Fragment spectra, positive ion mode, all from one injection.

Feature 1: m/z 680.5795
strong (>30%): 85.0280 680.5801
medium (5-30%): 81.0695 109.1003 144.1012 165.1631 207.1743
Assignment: Ranked ion formulas (unconfirmed): C41H78NO6+ 0.78. If C41H78NO6+: peaks explained: 207.1743 C14H23O+, 165.1631 C12H21+, 109.1003 C8H13+, 85.0280 C4H5O2+. RT 1349 s.

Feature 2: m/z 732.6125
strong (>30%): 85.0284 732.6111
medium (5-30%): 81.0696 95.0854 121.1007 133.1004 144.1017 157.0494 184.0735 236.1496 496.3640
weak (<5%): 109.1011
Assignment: Fragments with one fitting formula: 121.1007 C9H13+, 95.0854 C7H11+, 85.0284 C4H5O2+. Ranked ion formulas (unconfirmed): C45H82NO6+ 0.74. RT 1407 s.

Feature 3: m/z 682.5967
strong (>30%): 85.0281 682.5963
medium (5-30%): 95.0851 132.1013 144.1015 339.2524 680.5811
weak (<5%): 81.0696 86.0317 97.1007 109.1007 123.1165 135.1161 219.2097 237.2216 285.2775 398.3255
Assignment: Fragments with one fitting formula: 95.0851 C7H11+, 85.0281 C4H5O2+. Ranked ion formulas (unconfirmed): C41H80NO6+ 0.81. RT 1407 s.

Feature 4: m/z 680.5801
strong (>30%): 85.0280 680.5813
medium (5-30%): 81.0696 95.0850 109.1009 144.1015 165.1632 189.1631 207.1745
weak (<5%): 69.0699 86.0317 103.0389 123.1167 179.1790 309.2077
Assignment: Fragments with one fitting formula: 165.1632 C12H21+, 95.0850 C7H11+, 85.0280 C4H5O2+. Ranked ion formulas (unconfirmed): C41H78NO6+ 0.82. RT 1360 s.

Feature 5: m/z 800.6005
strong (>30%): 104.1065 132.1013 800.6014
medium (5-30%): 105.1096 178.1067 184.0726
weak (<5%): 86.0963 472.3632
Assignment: Tentative composition C48H82NO8+. RT 1348 s.

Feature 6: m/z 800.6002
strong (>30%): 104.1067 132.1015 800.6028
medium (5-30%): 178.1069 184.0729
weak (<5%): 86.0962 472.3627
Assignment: Fragment formulas: 178.1069 C7H16NO4+, 132.1015 C6H14NO2+, 104.1067 C5H14NO+, 86.0962 C5H12N+. Tentative composition C48H82NO8+. RT 1349 s.

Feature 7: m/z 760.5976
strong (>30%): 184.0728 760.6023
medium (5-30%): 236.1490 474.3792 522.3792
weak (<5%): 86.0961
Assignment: Tentatively the lipid SM 36:3;O3 (C41H79N2O7P, [M+NH4]+). This scan alone may not settle the call. RT 1403 s.

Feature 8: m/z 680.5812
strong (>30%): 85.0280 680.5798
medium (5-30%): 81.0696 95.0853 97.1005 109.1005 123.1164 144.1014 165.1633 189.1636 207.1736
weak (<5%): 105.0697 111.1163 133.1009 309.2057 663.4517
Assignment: Fragments with one fitting formula: 165.1633 C12H21+, 95.0853 C7H11+, 85.0280 C4H5O2+. Ranked ion formulas (unconfirmed): C41H78NO6+ 0.76. RT 1377 s.

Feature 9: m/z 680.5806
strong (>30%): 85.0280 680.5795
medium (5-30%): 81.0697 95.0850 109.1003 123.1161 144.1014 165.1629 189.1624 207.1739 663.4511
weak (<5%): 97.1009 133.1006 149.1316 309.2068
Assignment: Ranked ion formulas (unconfirmed): C41H78NO6+ 0.79. If C41H78NO6+: fragments: 207.1739 C14H23O+, 85.0280 C4H5O2+. RT 1376 s.

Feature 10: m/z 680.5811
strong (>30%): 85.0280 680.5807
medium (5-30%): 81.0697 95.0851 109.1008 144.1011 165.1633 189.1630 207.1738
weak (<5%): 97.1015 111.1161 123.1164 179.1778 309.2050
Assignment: Ranked ion formulas (unconfirmed): C41H78NO6+ 0.78. If C41H78NO6+: main product ions: 207.1738 C14H23O+, 165.1633 C12H21+, 95.0851 C7H11+, 85.0280 C4H5O2+. RT 1363 s.

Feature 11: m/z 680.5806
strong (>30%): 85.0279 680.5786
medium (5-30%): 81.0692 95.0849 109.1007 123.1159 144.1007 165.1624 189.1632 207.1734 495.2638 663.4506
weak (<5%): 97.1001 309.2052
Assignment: Fragments with one fitting formula: 109.1007 C8H13+, 95.0849 C7H11+, 85.0279 C4H5O2+. Ranked ion formulas (unconfirmed): C41H78NO6+ 0.79. RT 1374 s.

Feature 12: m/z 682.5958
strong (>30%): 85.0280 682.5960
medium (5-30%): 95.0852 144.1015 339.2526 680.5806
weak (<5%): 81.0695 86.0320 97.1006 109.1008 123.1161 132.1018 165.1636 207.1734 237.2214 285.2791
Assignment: Fragments with one fitting formula: 95.0852 C7H11+, 85.0280 C4H5O2+. Ranked ion formulas (unconfirmed): C41H80NO6+ 0.82. RT 1394 s.

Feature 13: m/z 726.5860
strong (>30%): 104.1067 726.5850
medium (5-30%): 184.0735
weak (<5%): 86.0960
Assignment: Likely formula C42H79NO8 ([M+H]+, ion C42H80NO8+). Likely class: Glycerolipids. This scan alone may not settle the call. RT 1359 s.

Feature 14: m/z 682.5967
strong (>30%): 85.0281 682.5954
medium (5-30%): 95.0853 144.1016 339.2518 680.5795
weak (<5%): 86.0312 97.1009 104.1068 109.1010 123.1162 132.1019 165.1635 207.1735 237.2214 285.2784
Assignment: Fragments with one fitting formula: 132.1019 C6H14NO2+, 95.0853 C7H11+, 85.0281 C4H5O2+. Ranked ion formulas (unconfirmed): C41H80NO6+ 0.87. RT 1396 s.

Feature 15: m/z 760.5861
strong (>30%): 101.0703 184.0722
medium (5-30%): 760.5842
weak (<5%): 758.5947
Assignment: Ion formula C42H83NO8P+; adduct and structure open. This scan alone may not settle the call. RT 1373 s.

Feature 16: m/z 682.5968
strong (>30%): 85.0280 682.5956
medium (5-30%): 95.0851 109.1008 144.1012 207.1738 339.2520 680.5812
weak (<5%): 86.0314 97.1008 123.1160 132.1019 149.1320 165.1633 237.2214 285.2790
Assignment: Fragments with one fitting formula: 109.1008 C8H13+, 95.0851 C7H11+, 85.0280 C4H5O2+. Ranked ion formulas (unconfirmed): C41H80NO6+ 0.80. RT 1393 s.

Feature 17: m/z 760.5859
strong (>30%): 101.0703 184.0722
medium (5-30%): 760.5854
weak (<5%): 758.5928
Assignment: Likely formula C42H82NO8P ([M+H]+, ion C42H83NO8P+). Likely class: Glycerophospholipids. This scan alone may not settle the call. RT 1375 s.

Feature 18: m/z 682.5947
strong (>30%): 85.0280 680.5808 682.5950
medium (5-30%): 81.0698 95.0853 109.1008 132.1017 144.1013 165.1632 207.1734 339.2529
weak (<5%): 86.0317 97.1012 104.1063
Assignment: Ranked ion formulas (unconfirmed): C41H80NO6+ 0.85. If C41H80NO6+: fragment formulas: 95.0853 C7H11+, 85.0280 C4H5O2+. RT 1383 s.

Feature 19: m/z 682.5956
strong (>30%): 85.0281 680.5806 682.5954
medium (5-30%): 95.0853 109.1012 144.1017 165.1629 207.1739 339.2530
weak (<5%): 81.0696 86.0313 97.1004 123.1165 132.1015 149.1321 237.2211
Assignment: Fragments with one fitting formula: 144.1017 C7H14NO2+, 95.0853 C7H11+, 85.0281 C4H5O2+. Ranked ion formulas (unconfirmed): C41H80NO6+ 0.89. RT 1384 s.

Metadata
Source: Orbicella faveolata
Instrument: impact II
Preparation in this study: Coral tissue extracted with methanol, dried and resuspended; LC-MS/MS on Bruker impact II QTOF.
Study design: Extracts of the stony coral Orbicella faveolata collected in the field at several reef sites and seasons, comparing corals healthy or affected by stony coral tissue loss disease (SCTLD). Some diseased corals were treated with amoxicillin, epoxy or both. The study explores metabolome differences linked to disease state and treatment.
Setting: Looe
Material: coral tissue extract
Health: healthy (SCTLD absent)
Time: Fall
Study: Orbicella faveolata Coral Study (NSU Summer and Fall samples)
